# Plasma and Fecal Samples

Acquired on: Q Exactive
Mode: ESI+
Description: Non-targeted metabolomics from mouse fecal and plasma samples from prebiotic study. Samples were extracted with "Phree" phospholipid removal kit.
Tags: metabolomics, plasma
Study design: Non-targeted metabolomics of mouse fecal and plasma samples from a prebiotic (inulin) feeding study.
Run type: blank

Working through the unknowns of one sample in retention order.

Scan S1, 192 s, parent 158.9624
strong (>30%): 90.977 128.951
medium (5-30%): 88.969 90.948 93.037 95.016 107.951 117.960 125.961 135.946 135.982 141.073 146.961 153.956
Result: Reads as inorganic or metal-containing ion.

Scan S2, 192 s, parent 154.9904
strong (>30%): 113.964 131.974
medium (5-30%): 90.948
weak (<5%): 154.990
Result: Reads as inorganic or metal-containing ion.

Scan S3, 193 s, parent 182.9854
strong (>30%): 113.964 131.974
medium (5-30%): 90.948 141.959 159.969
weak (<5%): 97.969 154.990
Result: Reads as inorganic or metal-containing ion.

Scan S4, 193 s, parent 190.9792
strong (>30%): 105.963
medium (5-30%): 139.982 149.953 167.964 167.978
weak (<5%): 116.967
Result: Reads as inorganic or metal-containing ion.

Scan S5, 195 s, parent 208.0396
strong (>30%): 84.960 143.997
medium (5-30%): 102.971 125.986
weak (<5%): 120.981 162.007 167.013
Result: Probably not a sample metabolite as such: calcium adduct ion, CaC7H10N3O2+.

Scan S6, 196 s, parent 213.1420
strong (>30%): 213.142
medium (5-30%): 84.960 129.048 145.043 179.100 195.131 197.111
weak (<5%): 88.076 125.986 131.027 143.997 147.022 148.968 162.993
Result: Precursor loses H2O to 195.131.

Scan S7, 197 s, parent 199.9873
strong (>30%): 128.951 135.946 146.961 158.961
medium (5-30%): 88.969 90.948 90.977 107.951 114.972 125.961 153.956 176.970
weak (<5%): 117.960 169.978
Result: Reads as inorganic or metal-containing ion.

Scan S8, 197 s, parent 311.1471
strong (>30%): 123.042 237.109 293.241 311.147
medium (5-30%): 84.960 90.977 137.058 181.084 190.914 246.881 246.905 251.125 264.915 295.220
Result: Tentative composition C14H24NaO6+. The call may need more than this one scan.

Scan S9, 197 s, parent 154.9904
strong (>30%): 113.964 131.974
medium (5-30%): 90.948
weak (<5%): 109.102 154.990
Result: Reads as inorganic or metal-containing ion.

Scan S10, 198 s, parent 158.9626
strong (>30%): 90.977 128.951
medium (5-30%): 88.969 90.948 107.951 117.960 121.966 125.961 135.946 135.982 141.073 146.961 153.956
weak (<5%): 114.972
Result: Reads as inorganic or metal-containing ion.

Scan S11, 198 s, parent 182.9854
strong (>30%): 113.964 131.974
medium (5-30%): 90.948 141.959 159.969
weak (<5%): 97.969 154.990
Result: Reads as inorganic or metal-containing ion.

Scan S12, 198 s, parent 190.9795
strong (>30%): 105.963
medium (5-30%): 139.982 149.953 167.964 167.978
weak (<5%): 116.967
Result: Reads as inorganic or metal-containing ion.

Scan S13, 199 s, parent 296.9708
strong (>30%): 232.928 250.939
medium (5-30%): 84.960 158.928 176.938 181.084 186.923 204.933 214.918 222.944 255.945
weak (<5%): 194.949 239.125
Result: Reads as inorganic or metal-containing ion.

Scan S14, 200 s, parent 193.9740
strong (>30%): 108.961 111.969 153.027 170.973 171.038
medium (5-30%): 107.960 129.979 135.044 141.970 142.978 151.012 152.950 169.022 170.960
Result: Reads as inorganic or metal-containing ion. This scan alone may not settle the call.

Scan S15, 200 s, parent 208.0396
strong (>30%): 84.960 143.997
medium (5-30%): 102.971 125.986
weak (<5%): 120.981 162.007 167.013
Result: Probably not a sample metabolite as such: calcium adduct ion, CaC7H10N3O2+.

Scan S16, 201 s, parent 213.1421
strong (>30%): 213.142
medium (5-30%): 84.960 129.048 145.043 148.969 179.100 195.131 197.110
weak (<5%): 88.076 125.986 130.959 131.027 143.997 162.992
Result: Precursor loses H2O to 195.131.

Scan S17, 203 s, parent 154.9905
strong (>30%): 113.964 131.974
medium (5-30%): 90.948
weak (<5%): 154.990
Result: Reads as inorganic or metal-containing ion.

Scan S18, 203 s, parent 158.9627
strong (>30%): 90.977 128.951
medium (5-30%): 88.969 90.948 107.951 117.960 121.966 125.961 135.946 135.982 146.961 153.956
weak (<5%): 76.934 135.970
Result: Reads as inorganic or metal-containing ion.

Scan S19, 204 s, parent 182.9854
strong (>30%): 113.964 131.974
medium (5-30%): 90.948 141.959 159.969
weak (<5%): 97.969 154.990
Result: Reads as inorganic or metal-containing ion.

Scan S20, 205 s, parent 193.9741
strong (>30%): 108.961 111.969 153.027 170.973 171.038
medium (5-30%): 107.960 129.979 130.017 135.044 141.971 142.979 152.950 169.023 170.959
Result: Reads as inorganic or metal-containing ion. This scan alone may not settle the call.

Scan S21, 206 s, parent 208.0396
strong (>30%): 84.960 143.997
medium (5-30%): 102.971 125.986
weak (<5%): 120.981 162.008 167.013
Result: Probably not a sample metabolite as such: calcium adduct ion, CaC7H10N3O2+.

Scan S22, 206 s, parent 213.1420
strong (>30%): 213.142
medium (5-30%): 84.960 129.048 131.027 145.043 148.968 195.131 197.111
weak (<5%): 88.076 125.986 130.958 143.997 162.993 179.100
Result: Precursor loses H2O to 195.131.

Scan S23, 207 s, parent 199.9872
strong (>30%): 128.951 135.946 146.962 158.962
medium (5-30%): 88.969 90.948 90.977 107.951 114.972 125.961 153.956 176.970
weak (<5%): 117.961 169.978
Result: Reads as inorganic or metal-containing ion.

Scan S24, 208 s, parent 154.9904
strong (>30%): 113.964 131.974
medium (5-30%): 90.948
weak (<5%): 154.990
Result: Reads as inorganic or metal-containing ion.

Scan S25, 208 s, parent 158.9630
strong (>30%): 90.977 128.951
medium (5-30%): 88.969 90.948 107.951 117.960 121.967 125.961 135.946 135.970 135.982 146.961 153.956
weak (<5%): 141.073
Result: Reads as inorganic or metal-containing ion.

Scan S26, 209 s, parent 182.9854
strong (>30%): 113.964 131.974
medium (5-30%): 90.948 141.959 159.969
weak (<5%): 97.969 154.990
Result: Reads as inorganic or metal-containing ion.

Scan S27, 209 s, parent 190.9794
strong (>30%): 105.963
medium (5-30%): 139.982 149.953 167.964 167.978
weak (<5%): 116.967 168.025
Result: Reads as inorganic or metal-containing ion.

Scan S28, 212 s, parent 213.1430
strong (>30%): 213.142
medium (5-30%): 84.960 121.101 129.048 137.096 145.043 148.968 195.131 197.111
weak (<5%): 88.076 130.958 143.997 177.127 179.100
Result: Unassigned.

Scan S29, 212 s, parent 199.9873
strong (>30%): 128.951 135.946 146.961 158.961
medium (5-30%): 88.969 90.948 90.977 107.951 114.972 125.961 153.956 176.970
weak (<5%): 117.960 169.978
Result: Reads as inorganic or metal-containing ion.
